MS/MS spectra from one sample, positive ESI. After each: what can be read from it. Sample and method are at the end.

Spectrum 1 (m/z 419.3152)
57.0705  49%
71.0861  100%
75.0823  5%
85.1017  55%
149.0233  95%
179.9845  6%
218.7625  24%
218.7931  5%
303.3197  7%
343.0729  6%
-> Likely formula C26H42O4 ([M+H]+, ion C26H43O4+). Likely class: Benzene and substituted derivatives. (p = 0.96). Eluted at 0.6 min.
Peak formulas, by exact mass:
  m/z 57.0705 C4H9+
  m/z 71.0861 C5H11+
  m/z 85.1017 C6H13+
  m/z 149.0233 C8H5O3+
Possible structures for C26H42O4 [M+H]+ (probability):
  Diisononyl phthalate, CC(C)CCCCCCOC(=O)c1ccccc1C(=O)OCCCCCCC(C)C, p=0.30
  Bis(3,5,5-trimethylhexyl) phthalate, CC(CCOC(=O)c1ccccc1C(=O)OCCC(C)CC(C)(C)C)CC(C)(C)C, p=0.05
  bis(2,4-dimethylheptyl) benzene-1,2-dicarboxylate, CCCC(C)CC(C)COC(=O)c1ccccc1C(=O)OCC(C)CC(C)CCC, p=0.03
  something else, p=0.62

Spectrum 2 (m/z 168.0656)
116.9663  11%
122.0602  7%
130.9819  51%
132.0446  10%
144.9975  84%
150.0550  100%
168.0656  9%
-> Likely formula C8H9NO3 ([M+H]+, ion C8H10NO3+). Some main peaks are unassigned, so the spectrum may be mixed. Eluted at 0.6 min.

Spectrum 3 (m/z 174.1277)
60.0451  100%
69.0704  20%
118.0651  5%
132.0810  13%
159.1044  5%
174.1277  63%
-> Composition C12H16N+; not identified further. Some main peaks are unassigned, so the spectrum may be mixed. Eluted at 0.8 min.

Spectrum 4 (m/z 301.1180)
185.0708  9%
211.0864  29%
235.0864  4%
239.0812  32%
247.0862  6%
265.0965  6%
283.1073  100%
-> [M+H]+ of C16H16N2O4; best candidate, uncertain: 3,4,5-trihydroxy-1-(9H-pyrido[3,4-b]indol-1-yl)pentan-1-one, O=C(CC(O)C(O)CO)c1nccc2c1[nH]c1ccccc12. Likely class: Harmala alkaloids. (p = 0.64). Eluted at 0.9 min.
Peak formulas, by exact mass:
  m/z 185.0708 C11H9N2O+
  m/z 211.0864 C13H11N2O+ (C3H6O3 lost)
  m/z 235.0864 C15H11N2O+ (CH6O3 lost)
  m/z 239.0812 C14H11N2O2+ (C2H6O2 lost)
  m/z 247.0862 C16H11N2O+ (3 H2O lost)
  m/z 283.1073 C16H15N2O3+ (H2O lost)
Possible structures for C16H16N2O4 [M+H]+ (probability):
  3,4,5-trihydroxy-1-(9H-pyrido[3,4-b]indol-1-yl)pentan-1-one, O=C(CC(O)C(O)CO)c1nccc2c1[nH]c1ccccc12, p=0.64
  3,4,5-trihydroxy-2-(9H-pyrido[3,4-b]indol-1-yl)pentanal, O=CC(c1nccc2c1[nH]c1ccccc12)C(O)C(O)CO, p=0.03
  something else, p=0.33

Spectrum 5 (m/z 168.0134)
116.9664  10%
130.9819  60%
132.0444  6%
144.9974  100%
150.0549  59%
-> Reads as inorganic or metal-containing ion. This scan alone may not settle the call. (p = 0.78). Eluted at 0.6 min.

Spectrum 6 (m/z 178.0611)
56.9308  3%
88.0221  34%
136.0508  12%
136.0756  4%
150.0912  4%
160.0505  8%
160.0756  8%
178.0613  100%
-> Best ion formula, uncertain: C8H8N3O2+. Eluted at 0.6 min.

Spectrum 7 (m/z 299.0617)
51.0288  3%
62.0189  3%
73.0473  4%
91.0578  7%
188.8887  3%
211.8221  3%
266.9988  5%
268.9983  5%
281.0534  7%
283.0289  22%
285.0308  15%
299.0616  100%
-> Reads as metal adduct ion. (p = 0.52). Eluted at 0.7 min.

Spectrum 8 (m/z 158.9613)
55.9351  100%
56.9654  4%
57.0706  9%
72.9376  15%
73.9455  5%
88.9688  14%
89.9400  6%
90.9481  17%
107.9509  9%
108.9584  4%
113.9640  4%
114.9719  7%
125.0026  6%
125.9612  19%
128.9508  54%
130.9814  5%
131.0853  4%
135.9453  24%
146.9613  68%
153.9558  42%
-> Reads as inorganic or metal-containing ion. (p = 0.80). Eluted at 0.9 min.

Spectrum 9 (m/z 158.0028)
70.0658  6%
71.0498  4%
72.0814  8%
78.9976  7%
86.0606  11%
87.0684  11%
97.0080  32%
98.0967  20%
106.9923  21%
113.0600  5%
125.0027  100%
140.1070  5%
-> Formula: undetermined. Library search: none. Eluted at 0.6 min.

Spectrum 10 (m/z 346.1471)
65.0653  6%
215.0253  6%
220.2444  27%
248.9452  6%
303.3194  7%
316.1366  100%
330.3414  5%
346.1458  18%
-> Precursor loses CH2O to 316.1366. Tentative formulas, best first: C19H24NO3S+ (36% of fragment height). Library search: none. Eluted at 0.8 min.

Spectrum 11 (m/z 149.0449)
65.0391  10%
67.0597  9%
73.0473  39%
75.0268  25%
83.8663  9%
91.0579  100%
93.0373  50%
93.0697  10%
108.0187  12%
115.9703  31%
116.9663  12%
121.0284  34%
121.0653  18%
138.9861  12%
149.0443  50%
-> Formula: undetermined. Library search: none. Eluted at 0.8 min.

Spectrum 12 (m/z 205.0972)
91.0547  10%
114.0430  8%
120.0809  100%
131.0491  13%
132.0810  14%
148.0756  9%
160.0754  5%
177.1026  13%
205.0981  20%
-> [M+H]+ of C11H12N2O2; a weak lead is O=C1CNC(=O)C(Cc2ccccc2)N1 or something close to it. Likely class: Carboxylic acids and derivatives. (p = 0.58). Eluted at 0.7 min.
Peak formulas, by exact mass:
  m/z 91.0547 C7H7+
  m/z 120.0809 C8H10N+ (C3H3NO2 lost)
  m/z 131.0491 C9H7O+ (C2H6N2O lost)
  m/z 132.0810 C9H10N+ (C2H3NO2 lost)
  m/z 148.0756 C9H10NO+ (C2H3NO lost)
  m/z 160.0754 C10H10NO+ (CH3NO lost)
  m/z 177.1026 C10H13N2O+ (CO lost)
  m/z 205.0981 C11H13N2O2+ precursor
Possible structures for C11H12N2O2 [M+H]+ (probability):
  O=C1CNC(=O)C(Cc2ccccc2)N1, p=0.58
  something else, p=0.42

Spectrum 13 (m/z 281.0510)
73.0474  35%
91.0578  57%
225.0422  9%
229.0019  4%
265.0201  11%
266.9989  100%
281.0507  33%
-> Reads as siloxane background ion. (p = 0.95). Eluted at 0.7 min.

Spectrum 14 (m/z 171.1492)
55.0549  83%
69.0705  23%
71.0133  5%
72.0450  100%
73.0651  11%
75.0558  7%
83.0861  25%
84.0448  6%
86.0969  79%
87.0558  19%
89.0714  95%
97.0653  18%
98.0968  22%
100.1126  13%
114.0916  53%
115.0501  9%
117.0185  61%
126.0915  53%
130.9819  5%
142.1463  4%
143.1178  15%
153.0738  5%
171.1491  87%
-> Likely formula C9H18N2O ([M+H]+, ion C9H19N2O+). (p = 0.89). Eluted at 0.7 min.
Peak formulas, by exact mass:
  m/z 55.0549 C4H7+
  m/z 69.0705 C5H9+
  m/z 72.0450 C3H6NO+ (C6H13N lost)
  m/z 73.0651 C4H9O+ (C5H10N2 lost)
  m/z 75.0558 C2H7N2O+ (C7H12 lost)
  m/z 83.0861 C6H11+ (C3H8N2O lost)
  m/z 84.0448 C4H6NO+ (C5H13N lost)
  m/z 86.0969 C5H12N+ (C4H7NO lost)
  m/z 87.0558 C3H7N2O+ (C6H12 lost)
  m/z 89.0714 C3H9N2O+ (C6H10 lost)
  m/z 97.0653 C6H9O+ (C3H10N2 lost)
  m/z 98.0968 C6H12N+ (C3H7NO lost)
  m/z 100.1126 C6H14N+ (C3H5NO lost)
  m/z 114.0916 C6H12NO+ (C3H7N lost)
  m/z 126.0915 C7H12NO+ (C2H7N lost)
  m/z 143.1178 C7H15N2O+ (C2H4 lost)
  m/z 171.1491 C9H19N2O+ precursor
Possible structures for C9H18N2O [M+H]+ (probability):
  3-Cyclohexyl-1,1-dimethylurea, CN(C)C(=O)NC1CCCCC1, p=0.36
  something else, p=0.64

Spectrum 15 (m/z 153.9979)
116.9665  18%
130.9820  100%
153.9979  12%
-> Reads as inorganic or metal-containing ion. (p = 0.80). Eluted at 0.7 min.

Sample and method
Listed for the study as a whole: Botrytis cinerea, Bacillus subtilis
Acquired on: Q Exactive HF
Method: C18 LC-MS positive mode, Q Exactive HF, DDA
Data set: Botrytis-Bacillus - Interaction
Repository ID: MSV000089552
